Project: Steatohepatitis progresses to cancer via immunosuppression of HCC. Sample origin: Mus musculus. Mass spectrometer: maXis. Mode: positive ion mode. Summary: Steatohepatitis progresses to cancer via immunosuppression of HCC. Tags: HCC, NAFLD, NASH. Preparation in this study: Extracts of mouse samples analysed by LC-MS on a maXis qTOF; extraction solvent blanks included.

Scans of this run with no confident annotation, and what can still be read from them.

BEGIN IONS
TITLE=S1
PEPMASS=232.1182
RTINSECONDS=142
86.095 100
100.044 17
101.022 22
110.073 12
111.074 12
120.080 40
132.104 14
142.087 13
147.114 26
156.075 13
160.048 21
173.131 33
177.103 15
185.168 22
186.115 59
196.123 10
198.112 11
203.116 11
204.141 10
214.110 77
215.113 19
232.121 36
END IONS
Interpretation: C10H18NO5+; most likely C10H17NO5 as [M+H]+. No structure assigned.

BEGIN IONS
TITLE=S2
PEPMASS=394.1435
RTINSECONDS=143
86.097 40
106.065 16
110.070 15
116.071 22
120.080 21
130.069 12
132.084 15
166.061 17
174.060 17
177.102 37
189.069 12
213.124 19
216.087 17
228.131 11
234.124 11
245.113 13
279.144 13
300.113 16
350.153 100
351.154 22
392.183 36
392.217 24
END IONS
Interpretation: Precursor loses CO2 to 350.153. Small ions: 116.071 C5H10NO2+, 106.065 C7H8N+, 86.097 C5H12N+. Commonly read as 86.097 (leucine or isoleucine immonium), though other structures fit. Formula: undetermined. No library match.

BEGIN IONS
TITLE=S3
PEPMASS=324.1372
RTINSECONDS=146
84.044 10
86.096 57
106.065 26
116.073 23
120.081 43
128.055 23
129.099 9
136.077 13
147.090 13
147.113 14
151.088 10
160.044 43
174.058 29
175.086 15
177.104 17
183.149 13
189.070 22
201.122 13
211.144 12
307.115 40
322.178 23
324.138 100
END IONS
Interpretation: Likely CC1(C)SC(CNC(=O)C(N)c2ccccc2)NC1C(=O)O (C15H21N3O3S, [M+H]+). Confidence 0.71.
Possible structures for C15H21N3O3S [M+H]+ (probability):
CC1(C)SC(CNC(=O)C(N)c2ccccc2)NC1C(=O)O, p=0.71
other, p=0.29
Peaks:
84.044 C4H6NO+
86.096 C5H12N+
106.065 C7H8N+ from *C(N)c1ccccc1
120.081 C8H10N+
136.077 C8H10NO+ from *C(=O)C(N)c1ccccc1
147.113 C6H15N2O2+
160.044 C6H10NO2S+ from *C1NC(C(=O)O)C(C)(C)S1
174.058 C7H12NO2S+ from *CC1NC(C(=O)O)C(C)(C)S1
183.149 C10H19N2O+
189.070 C7H13N2O2S+ from *NCC1NC(C(=O)O)C(C)(C)S1
211.144 C11H19N2O2+
324.138 C15H22N3O3S+ (precursor)
